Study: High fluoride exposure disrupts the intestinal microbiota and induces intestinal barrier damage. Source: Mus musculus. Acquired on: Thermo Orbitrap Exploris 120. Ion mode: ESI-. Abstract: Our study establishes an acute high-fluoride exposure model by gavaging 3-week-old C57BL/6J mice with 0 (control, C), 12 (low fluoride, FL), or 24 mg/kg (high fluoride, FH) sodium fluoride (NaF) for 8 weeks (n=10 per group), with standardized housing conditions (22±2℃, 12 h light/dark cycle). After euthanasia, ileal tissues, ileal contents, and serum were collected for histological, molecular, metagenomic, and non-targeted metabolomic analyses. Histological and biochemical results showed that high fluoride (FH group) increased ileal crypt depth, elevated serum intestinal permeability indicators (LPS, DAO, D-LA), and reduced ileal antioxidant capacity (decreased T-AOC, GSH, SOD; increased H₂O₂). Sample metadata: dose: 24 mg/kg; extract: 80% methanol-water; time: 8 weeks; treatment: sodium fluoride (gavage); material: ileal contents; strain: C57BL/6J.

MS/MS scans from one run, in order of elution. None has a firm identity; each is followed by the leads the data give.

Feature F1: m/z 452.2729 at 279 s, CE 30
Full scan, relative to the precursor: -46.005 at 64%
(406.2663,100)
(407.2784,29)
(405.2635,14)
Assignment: Composition C25H39O7-; not identified further. What was isolated is the M+1 isotope of that ion.

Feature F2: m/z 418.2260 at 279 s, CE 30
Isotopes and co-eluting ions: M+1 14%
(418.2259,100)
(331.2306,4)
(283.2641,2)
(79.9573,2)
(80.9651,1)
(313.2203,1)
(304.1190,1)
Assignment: Formula candidates: C20H36NO6S- (score 0.80, explains 90%). The first would be C20H37NO6S as [M-H]-. If C20H36NO6S-: fragment formulas: 331.2306 C18H35O3S-, 313.2203 C18H33O2S-, 283.2641 C18H35O2-, 80.9651 HO3S-. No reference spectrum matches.

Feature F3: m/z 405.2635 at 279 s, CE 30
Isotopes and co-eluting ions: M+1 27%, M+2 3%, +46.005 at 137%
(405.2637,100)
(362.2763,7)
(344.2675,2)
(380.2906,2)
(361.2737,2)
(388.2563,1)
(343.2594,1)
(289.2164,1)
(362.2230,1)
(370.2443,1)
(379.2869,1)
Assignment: Composition C24H37O5-; not identified further. Another ion of the same compound would help confirm this.

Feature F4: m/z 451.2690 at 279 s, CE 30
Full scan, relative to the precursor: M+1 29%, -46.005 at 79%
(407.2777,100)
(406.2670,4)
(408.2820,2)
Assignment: Best ion formula, uncertain: C25H39O7-.

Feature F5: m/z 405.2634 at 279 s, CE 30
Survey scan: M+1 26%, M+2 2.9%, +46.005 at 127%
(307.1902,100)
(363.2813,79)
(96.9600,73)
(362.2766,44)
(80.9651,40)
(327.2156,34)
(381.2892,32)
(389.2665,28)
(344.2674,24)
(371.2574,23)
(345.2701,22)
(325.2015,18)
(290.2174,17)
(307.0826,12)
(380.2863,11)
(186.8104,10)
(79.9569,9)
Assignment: Composition C24H37O5-; not identified further. This scan alone may not settle the call. Much of the strong signal is not assigned to this ion.

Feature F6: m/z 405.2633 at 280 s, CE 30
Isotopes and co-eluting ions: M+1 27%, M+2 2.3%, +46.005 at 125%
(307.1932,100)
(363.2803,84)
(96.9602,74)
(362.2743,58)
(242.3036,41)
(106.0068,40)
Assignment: Composition C24H37O5-; not identified further. This scan alone may not settle the call. Much of the strong signal is not assigned to this ion.

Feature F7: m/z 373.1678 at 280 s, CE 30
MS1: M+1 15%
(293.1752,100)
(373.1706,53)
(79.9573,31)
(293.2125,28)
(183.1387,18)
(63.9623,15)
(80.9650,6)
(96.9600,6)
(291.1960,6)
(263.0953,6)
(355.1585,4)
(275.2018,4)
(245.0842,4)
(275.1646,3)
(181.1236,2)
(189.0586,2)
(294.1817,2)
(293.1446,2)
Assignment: Formula candidates: C18H29O6S- (score 0.82, explains 88%). The first would be C18H30O6S as [M-H]-. If C18H29O6S-: peaks explained: 355.1585 C18H27O5S-, 293.2125 C18H29O3-, 293.1752 C17H25O4-, 291.1960 C18H27O3-, 275.2018 C18H27O2-, 263.0953 C11H19O5S-, 183.1387 C11H19O2-, 96.9600 HO4S-, 80.9650 HO3S-. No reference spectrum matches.

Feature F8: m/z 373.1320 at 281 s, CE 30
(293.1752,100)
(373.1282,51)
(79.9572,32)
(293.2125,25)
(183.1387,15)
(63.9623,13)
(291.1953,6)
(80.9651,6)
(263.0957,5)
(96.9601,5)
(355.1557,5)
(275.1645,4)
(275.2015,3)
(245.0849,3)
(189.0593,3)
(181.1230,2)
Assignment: Neutral losses: SO3 to 293.1752. Formula candidates: C17H25O7S- (score 0.64, explains 65%). The first would be C17H26O7S as [M-H]-. If C17H25O7S-: assigned ions: 293.1752 C17H25O4-, 263.0957 C11H19O5S-, 183.1387 C11H19O2-, 96.9601 HO4S-, 80.9651 HO3S-. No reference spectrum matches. The spectrum may be mixed.

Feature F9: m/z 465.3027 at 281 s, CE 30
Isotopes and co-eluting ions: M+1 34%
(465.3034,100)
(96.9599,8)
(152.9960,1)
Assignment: [M-H]- of C27H46O4S; probably cholesterol sulfate, CC(C)CCCC(C)C1CCC2C3CC=C4CC(OS(=O)(=O)O)CCC4(C)C3CCC12C or a near isomer. Estimated probability 0.81.
Possible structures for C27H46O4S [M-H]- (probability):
  36% cholesterol sulfate, CC(C)CCCC(C)C1CCC2C3CC=C4CC(OS(=O)(=O)O)CCC4(C)C3CCC12C
  11% CC(CCC(C)(C)C)C1CCC2C3CC=C4CC(OS(=O)(=O)O)CCC4(C)C3CCC12C
  4% CC(C)CCCC(C)C1CC2C3CC=C4CC(OS(=O)(=O)O)CCC4(C)C3CCC2(C)C1
  49% something else
Peaks:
  96.9599 HO4S-
  465.3034 C27H45O4S- (precursor)

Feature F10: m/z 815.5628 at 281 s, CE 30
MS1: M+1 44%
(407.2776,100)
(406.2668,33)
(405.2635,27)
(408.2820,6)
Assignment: Best ion formula, uncertain: C48H79O10-.

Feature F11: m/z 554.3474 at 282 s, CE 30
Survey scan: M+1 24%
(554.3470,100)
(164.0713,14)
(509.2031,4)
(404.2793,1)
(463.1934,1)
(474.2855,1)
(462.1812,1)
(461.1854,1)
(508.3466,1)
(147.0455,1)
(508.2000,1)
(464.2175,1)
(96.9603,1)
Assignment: [M-H]- of C33H49NO6; probably Phe-CA, CC(CCC(=O)NC(Cc1ccccc1)C(=O)O)C1CCC2C3C(O)CC4CC(O)CCC4(C)C3CC(O)C12C or a near isomer. Estimated probability 0.87.
Possible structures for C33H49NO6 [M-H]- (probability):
  12% Phe-CA, CC(CCC(=O)NC(Cc1ccccc1)C(=O)O)C1CCC2C3C(O)CC4CC(O)CCC4(C)C3CC(O)C12C
  88% something else
Peaks:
  147.0455 C9H7O2-
  164.0713 C9H10NO2-
  404.2793 C24H38NO4-
  474.2855 C27H40NO6-
  554.3470 C33H48NO6- (precursor)

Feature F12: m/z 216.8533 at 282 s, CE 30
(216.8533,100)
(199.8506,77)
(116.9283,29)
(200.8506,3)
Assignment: Reads as inorganic or metal-containing ion. Estimated probability 0.80.

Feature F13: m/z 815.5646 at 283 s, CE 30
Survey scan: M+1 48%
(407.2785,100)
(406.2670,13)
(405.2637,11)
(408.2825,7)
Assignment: Best ion formula, uncertain: C48H79O10-. Likely class: Steroids and steroid derivatives. Estimated probability 0.89.
Peaks:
  405.2637 C24H37O5-
  407.2785 C24H39O5-

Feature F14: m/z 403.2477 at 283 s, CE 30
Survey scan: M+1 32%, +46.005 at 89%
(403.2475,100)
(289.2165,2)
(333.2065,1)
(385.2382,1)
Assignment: C24H35O5-; most likely C24H36O5 as [M-H]-. No structure assigned. Estimated probability 0.75.
Possible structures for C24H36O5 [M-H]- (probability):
  12% 7beta-hydroxy-3,12-dioxo-5beta-cholan-24-oate, CC(CCC(=O)O)C1CCC2C3C(O)CC4CC(=O)CCC4(C)C3CC(=O)C12C
  88% something else
Peaks:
  289.2165 C19H29O2-
  333.2065 C20H29O4-
  385.2382 C24H33O4-
  403.2475 C24H35O5- (precursor)

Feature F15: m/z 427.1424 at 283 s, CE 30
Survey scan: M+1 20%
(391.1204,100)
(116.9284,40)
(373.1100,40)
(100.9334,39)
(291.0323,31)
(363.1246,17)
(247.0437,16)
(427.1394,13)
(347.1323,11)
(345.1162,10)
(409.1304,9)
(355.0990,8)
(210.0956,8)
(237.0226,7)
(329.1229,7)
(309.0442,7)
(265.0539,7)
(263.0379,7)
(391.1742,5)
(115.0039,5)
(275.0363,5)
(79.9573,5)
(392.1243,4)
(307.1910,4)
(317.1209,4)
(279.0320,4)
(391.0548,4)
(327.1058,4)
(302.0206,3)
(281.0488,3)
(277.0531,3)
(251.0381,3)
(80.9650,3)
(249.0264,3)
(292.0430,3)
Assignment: Neutral losses: 2 H2O to 391.1204, 3 H2O to 373.1100. No confident formula. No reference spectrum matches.
